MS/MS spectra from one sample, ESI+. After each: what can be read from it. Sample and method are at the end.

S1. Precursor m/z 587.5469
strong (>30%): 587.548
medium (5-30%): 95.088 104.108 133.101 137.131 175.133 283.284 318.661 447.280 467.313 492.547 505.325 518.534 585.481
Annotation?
Tentative composition C36H72N2NaO2+. This ion alone may not settle the call. Observed at 10.7 min.

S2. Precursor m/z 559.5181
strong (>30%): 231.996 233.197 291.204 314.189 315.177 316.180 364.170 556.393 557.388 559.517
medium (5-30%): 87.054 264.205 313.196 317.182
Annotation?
Tentative composition C34H68N2NaO2+. This ion alone may not settle the call. Some main peaks are unassigned, so the spectrum may be mixed. Observed at 10.9 min.

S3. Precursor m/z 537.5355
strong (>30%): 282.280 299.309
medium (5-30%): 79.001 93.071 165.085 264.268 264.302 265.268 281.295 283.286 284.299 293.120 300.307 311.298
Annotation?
Tentative composition C34H69N2O2+. Class: Fatty Acyls. (p = 0.66). Observed at 11.0 min.
Peaks:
- 93.071 C7H9+
- 264.268 C18H34N+
- 281.295 C18H37N2+
- 282.280 C18H36NO+
Candidates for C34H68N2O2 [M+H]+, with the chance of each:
- N-[2-(hexadecanoylamino)ethyl]hexadecanamide, CCCCCCCCCCCCCCCC(=O)NCCNC(=O)CCCCCCCCCCCCCCC, p=0.20
- 2-hexyl-N-[2-(2-hexyldecanoylamino)ethyl]decanamide, CCCCCCCCC(CCCCCC)C(=O)NCCNC(=O)C(CCCCCC)CCCCCCCC, p=0.03
- something else, p=0.77

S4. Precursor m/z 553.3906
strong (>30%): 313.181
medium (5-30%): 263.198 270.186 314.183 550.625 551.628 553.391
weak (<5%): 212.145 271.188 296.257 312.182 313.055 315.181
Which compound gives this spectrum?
Tentative composition C30H58NaO5S+. This scan alone may not settle the call. (p = 0.69). Observed at 10.9 min.
Peaks:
- 263.198 C15H28NaO2+
- 553.391 C30H58NaO5S+ precursor
Candidates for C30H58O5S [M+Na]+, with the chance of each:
- Didodecyl 3,3'-sulphinylbispropionate, CCCCCCCCCCCCOC(=O)CC[S+]([O-])CCC(=O)OCCCCCCCCCCCC, p=0.24
- something else, p=0.76

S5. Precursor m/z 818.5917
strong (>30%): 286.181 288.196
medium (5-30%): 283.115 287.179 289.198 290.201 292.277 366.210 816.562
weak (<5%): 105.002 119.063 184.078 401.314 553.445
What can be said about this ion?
Tentative composition C44H85NO10P+. (p = 0.58). Observed at 10.9 min.
Peaks:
- 286.181 C18H24NO2+
- 288.196 C18H26NO2+
- 553.445 C33H61O6+

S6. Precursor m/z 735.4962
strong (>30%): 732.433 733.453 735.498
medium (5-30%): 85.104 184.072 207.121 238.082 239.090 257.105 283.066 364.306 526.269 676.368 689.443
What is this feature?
Tentative composition C40H73NaO8P+. This ion alone may not settle the call. Observed at 11.0 min.

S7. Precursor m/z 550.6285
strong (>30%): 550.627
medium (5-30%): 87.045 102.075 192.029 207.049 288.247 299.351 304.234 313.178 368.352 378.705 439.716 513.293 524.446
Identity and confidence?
Tentative composition C38H80N+. Observed at 12.6 min.

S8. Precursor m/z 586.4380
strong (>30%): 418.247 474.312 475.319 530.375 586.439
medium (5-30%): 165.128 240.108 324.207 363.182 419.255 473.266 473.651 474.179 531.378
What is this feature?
Likely formula C36H60NO3P ([M+H]+, ion C36H61NO3P+). This scan alone may not settle the call. (p = 0.77). Observed at 11.7 min.
Peaks:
- 474.312 C28H45NO3P+
- 530.375 C32H53NO3P+
- 586.439 C36H61NO3P+ precursor
Candidates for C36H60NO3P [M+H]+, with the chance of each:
- CCCCN(CCCC)P(=O)(Oc1ccc(C(C)(C)C)cc1C(C)(C)C)Oc1ccc(C(C)(C)C)cc1C(C)(C)C (in silico), p=0.09
- CC(C)(C)c1cc(C(C)(C)C)c(OP(N)(=O)Oc2c(C(C)(C)C)cc(C(C)(C)C)cc2C(C)(C)C)c(C(C)(C)C)c1 (in silico), p=0.03
- something else, p=0.88

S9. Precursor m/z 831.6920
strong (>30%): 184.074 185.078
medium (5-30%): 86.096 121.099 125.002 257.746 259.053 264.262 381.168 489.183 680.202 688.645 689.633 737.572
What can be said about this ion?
Likely formula C47H92NO7P ([M+NH4]+, ion C47H96N2O7P+). (p = 0.75). Observed at 13.3 min.
Peaks:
- 86.096 C5H12N+
- 184.074 C5H15NO4P+

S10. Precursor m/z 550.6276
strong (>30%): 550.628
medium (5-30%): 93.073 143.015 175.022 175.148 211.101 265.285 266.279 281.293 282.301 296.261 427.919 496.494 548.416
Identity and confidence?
Tentative composition C38H80N+. This scan alone may not settle the call. Observed at 10.5 min.

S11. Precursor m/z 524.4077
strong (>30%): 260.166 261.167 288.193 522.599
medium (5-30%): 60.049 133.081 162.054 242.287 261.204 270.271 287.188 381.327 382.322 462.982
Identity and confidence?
Tentative composition C34H54NO3+. This scan alone may not settle the call. (p = 0.79). Observed at 11.5 min.
Peaks:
- 162.054 C9H8NO2+
- 260.166 C16H22NO2+
- 288.193 C18H26NO2+

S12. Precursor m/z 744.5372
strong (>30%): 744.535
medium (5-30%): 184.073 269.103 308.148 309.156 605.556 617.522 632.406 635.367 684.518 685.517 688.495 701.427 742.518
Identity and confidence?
Precursor loses C2H4O2 to 684.518. Observed at 11.2 min.

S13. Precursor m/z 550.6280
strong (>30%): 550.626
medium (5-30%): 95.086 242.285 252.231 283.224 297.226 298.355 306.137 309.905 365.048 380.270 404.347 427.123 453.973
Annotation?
Tentative composition C38H80N+. Observed at 12.0 min.

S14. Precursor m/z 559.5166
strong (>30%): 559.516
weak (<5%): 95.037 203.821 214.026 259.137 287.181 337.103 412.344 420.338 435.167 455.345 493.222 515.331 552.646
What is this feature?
Tentative composition C34H68N2NaO2+. This ion alone may not settle the call. Observed at 10.5 min.

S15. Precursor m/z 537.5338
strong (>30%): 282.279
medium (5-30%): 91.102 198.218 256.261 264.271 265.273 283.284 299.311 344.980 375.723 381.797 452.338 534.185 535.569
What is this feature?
Tentative composition C34H69N2O2+. Some main peaks are unassigned, so the spectrum may be mixed. Observed at 11.6 min.

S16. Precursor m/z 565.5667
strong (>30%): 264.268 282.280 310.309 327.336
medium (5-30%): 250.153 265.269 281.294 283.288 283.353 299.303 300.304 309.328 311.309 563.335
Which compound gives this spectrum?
[M+H]+ of C36H72N2O2; a weak lead is N-[2-(hexadecanoylamino)ethyl]octadecanamide, CCCCCCCCCCCCCCCCCC(=O)NCCNC(=O)CCCCCCCCCCCCCCC or something close to it. (p = 0.60). Observed at 11.6 min.
Peaks:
- 264.268 C18H34N+
- 281.294 C18H37N2+
- 282.280 C18H36NO+
- 299.303 C18H39N2O+
- 309.328 C20H41N2+
- 310.309 C20H40NO+
- 327.336 C20H43N2O+
Candidates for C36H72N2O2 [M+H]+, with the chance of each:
- N-[2-(hexadecanoylamino)ethyl]octadecanamide, CCCCCCCCCCCCCCCCCC(=O)NCCNC(=O)CCCCCCCCCCCCCCC, p=0.60
- something else, p=0.40

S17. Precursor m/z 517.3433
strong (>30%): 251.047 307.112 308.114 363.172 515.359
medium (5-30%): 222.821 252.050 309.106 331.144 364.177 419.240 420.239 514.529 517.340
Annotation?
Ion formula C31H50O4P+; adduct and structure open. This scan alone may not settle the call. Observed at 10.4 min.

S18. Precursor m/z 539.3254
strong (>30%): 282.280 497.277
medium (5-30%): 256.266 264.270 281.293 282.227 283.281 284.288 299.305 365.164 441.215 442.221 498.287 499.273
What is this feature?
Tentative composition C31H49NaO4P+. This ion alone may not settle the call. Some main peaks are unassigned, so the spectrum may be mixed. Observed at 10.4 min.

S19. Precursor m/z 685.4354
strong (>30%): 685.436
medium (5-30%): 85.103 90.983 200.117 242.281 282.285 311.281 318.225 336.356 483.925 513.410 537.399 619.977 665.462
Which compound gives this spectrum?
Ion formula C42H63NaO4P+; adduct and structure open. This ion alone may not settle the call. Observed at 12.8 min.

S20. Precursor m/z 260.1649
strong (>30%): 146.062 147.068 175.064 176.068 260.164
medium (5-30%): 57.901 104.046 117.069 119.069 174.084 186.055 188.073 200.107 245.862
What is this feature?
Likely formula C16H21NO2 ([M+H]+, ion C16H22NO2+). Observed at 13.4 min.

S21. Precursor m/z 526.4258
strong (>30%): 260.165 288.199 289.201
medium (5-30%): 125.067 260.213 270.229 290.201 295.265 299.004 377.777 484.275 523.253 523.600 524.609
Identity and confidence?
Tentative composition C34H56NO3+. Observed at 12.8 min.

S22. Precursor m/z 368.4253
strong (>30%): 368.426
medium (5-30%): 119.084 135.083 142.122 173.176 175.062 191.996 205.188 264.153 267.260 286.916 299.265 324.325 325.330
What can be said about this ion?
Tentative composition C25H54N+. Some main peaks are unassigned, so the spectrum may be mixed. Observed at 10.5 min.

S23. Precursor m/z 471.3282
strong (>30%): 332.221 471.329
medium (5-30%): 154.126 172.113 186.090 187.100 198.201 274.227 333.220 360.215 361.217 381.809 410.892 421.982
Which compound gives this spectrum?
Fragments with one fitting formula: 172.113 C12H14N+. Observed at 10.5 min.

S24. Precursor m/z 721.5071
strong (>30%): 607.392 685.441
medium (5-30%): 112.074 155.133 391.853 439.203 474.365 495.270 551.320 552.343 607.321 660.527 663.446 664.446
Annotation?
Tentative composition C44H70N2O4P+. This ion alone may not settle the call. (p = 0.76). Observed at 12.8 min.
Peaks:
- 439.203 C26H32O4P+
- 495.270 C30H40O4P+
- 607.392 C38H56O4P+
- 664.446 C41H63NO4P+

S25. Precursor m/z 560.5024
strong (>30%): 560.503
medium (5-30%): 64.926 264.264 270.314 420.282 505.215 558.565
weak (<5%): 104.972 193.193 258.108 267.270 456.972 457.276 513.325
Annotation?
Ion formula C34H67NNaO3+; adduct and structure open. This ion alone may not settle the call. Observed at 12.6 min.

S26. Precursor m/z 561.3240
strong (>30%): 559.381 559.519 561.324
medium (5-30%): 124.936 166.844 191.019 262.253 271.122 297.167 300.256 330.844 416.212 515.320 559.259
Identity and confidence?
Precursor loses CH2O2 to 515.320. Observed at 13.1 min.

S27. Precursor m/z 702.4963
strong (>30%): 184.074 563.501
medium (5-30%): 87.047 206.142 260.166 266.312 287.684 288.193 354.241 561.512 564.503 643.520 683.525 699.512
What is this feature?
Not annotated. Observed at 10.5 min.

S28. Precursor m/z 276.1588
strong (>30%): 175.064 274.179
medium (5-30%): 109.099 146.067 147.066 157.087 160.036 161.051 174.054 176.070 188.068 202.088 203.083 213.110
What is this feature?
Likely formula C16H21NO3 ([M+H]+, ion C16H22NO3+). Observed at 11.6 min.

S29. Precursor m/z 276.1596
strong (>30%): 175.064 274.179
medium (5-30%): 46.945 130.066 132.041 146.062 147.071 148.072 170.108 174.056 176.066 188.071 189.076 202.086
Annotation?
Likely formula C16H21NO3 ([M+H]+, ion C16H22NO3+). Observed at 11.0 min.

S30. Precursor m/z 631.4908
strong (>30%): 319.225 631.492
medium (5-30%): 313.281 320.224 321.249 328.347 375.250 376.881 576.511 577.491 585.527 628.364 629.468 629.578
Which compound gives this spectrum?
Tentative composition C37H68NaO6+. This scan alone may not settle the call. Observed at 11.8 min.

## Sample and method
Source given for the study: Homo sapiens
MS platform: maXis
Preparation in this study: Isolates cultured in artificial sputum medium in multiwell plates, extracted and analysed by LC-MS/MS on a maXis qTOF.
Medium: artificial sputum medium
Material: culture
Study: CF Strains ASM Media
